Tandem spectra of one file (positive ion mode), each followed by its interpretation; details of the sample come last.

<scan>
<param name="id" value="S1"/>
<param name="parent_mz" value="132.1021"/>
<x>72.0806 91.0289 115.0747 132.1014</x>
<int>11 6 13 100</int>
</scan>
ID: Ion C6H14NO2+, likely [M+H]+ of C6H13NO2; structure open.
Peak formulas, by exact mass: 132.1014 C6H14NO2+ precursor; 115.0747 C6H11O2+ loss of NH3; 72.0806 C4H10N+ loss of C2H4O2

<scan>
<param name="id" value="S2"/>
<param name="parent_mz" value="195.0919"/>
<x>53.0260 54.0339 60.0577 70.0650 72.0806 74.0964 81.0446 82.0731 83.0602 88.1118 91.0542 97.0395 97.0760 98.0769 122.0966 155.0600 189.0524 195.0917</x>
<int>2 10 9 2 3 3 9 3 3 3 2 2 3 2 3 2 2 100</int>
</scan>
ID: Best ion formula, uncertain: C13H11N2+.

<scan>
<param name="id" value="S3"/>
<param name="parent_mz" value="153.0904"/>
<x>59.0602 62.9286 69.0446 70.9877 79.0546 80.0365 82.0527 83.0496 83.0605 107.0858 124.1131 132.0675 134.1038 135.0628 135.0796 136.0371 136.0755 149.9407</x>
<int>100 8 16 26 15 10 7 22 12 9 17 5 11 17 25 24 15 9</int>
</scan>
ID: Losses from the precursor: H2O to 135.0796. Fragments with one fitting formula: 107.0858 C8H11+, 83.0605 C4H7N2+, 83.0496 C5H7O+, 79.0546 C6H7+, 59.0602 C2H7N2+.
